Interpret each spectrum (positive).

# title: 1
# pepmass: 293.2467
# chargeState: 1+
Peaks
55.055:100 = C4H7+
79.053:93 = C6H7+
58.065:46
56.050:35
81.070:34 = C6H9+
167.082:32
57.934:21
129.066:18
115.055:14 = C9H7+
91.054:13 = C7H7+
77.039:12 = C6H5+
264.174:9
79.086:1
ID: Composition C19H33O2+; not identified further. A better scan would help confirm this. Observed at 11.6 min.

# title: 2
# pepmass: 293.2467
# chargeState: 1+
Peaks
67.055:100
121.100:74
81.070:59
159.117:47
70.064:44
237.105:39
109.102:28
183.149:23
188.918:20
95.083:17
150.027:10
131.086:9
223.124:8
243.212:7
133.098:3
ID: By mass alone: 121.100 C9H13+, 109.102 C8H13+, 81.070 C6H9+, 67.055 C5H7+. Formula: undetermined. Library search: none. Observed at 11.6 min.

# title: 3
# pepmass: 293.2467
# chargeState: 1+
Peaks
67.053:100 = C5H7+
53.039:96 = C4H5+
81.071:92 = C6H9+
79.055:53
65.038:46 = C5H5+
58.064:44
124.938:44
105.069:26
77.040:26
91.053:24 = C7H7+
55.054:17 = C4H7+
117.057:12
85.064:8 = C5H9O+
80.058:6
ID: Tentative composition C19H33O2+. Observed at 11.6 min.

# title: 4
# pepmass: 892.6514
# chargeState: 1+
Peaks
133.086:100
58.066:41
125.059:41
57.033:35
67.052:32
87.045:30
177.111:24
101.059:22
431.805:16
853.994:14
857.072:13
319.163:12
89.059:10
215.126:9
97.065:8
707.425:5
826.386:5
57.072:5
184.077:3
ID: By mass alone: 133.086 C6H13O3+, 89.059 C4H9O2+, 58.066 C3H8N+, 57.033 C3H5O+. Formula: undetermined. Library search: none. Observed at 11.6 min.

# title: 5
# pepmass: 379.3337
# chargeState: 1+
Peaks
69.070:100 = C5H9+
365.319:78 = C27H41+ loss of CH2
214.118:41
159.113:37
57.068:36
81.070:28 = C6H9+
311.178:22
215.176:17
301.195:14
58.075:12
143.089:6
225.169:6
ID: Composition C28H43+; not identified further. A better scan would help confirm this. Observed at 11.6 min.
Ranked candidates: Ergosterol, CC(C)C(C)C=CC(C)C1CCC2C3=CC=C4CC(O)CCC4(C)C3CCC21C as [M+H-H2O]+, p=23%; CC(C)C(C)C=CC(C)C1CCC2C3C(O)C=C4CC(O)CCC4(C)C3CCC12C as [M+H-2H2O]+, p=7%; CC1=C(C=CC2=CCCC3(C)C2CCC3C(C)C=CC(C)C(C)C)CC(O)CC1 as [M+H-H2O]+, p=4%; ergosta-7,22-diene-3beta,6beta-diol, CC(C)C(C)C=CC(C)C1CCC2C3=CC(O)C4CC(O)CCC4(C)C3CCC21C as [M+H-2H2O]+, p=3%; not listed, p=63%

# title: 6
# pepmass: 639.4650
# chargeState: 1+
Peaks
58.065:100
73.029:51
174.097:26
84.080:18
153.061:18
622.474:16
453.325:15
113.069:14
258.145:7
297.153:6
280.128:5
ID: By mass alone: 84.080 C5H10N+, 73.029 C3H5O2+, 58.065 C3H8N+. Formula: undetermined. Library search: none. Observed at 11.6 min.

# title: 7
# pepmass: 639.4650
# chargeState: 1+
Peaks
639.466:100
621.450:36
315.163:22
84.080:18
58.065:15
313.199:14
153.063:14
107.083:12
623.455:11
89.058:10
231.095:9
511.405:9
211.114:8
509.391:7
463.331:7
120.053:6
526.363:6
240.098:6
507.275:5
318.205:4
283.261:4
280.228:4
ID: By mass alone: 84.080 C5H10N+, 58.065 C3H8N+. Formula: undetermined. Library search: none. Observed at 11.7 min.

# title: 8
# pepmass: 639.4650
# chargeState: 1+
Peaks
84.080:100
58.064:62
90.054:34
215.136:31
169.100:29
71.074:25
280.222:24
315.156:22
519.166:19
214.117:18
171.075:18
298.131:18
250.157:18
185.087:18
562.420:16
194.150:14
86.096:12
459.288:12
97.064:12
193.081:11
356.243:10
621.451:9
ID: By mass alone: 169.100 C13H13+, 86.096 C5H12N+, 84.080 C5H10N+, 58.064 C3H8N+. Formula: undetermined. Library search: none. Observed at 11.7 min.

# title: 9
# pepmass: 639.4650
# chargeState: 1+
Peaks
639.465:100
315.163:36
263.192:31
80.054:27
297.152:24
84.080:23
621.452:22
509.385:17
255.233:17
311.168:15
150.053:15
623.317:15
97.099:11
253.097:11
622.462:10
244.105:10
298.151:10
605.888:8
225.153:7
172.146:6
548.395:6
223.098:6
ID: Precursor loses H2O to 621.452. By mass alone: 84.080 C5H10N+. Formula: undetermined. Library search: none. Observed at 11.7 min.

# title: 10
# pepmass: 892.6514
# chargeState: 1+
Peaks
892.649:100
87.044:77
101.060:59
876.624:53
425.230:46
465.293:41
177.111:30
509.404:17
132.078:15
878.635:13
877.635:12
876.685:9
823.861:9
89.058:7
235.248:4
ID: By mass alone: 101.060 C5H9O2+, 87.044 C4H7O2+. Formula: undetermined. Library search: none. Observed at 11.7 min.

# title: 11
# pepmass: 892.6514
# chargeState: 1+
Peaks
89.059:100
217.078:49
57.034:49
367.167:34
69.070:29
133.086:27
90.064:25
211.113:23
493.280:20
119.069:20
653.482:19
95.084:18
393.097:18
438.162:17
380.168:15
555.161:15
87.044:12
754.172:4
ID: By mass alone: 119.069 C5H11O3+, 89.059 C4H9O2+, 87.044 C4H7O2+, 69.070 C5H9+, 57.034 C3H5O+. Formula: undetermined. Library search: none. Observed at 11.7 min.

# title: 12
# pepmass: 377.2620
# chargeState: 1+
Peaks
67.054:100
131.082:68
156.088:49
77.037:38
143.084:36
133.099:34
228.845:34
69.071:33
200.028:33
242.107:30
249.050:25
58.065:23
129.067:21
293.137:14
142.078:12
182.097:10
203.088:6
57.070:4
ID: By mass alone: 69.071 C5H9+, 67.054 C5H7+, 58.065 C3H8N+. Formula: undetermined. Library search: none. Observed at 11.7 min.

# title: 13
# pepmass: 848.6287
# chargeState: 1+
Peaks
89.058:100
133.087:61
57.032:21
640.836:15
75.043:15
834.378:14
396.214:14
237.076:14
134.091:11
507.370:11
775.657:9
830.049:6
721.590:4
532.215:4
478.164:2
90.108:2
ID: By mass alone: 133.087 C6H13O3+, 75.043 C3H7O2+. Formula: undetermined. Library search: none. Observed at 11.8 min.

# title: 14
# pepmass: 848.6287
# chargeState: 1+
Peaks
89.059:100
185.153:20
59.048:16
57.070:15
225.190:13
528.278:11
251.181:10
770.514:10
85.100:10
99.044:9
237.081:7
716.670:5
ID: By mass alone: 89.059 C4H9O2+, 85.100 C6H13+, 57.070 C4H9+. Formula: undetermined. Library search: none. Observed at 11.8 min.

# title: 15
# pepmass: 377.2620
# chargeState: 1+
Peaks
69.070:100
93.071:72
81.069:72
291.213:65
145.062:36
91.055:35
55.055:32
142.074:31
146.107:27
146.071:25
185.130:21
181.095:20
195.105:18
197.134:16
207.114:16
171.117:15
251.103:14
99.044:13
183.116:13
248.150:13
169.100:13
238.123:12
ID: By mass alone: 171.117 C13H15+, 146.071 C8H8N3+, 93.071 C7H9+, 91.055 C7H7+, 81.069 C6H9+, 69.070 C5H9+, 55.055 C4H7+. Formula: undetermined. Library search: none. Observed at 11.8 min.

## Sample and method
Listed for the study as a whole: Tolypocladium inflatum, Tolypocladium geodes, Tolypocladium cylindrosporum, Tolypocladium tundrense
Instrument: 6545 Q-TOF LC/MS
Study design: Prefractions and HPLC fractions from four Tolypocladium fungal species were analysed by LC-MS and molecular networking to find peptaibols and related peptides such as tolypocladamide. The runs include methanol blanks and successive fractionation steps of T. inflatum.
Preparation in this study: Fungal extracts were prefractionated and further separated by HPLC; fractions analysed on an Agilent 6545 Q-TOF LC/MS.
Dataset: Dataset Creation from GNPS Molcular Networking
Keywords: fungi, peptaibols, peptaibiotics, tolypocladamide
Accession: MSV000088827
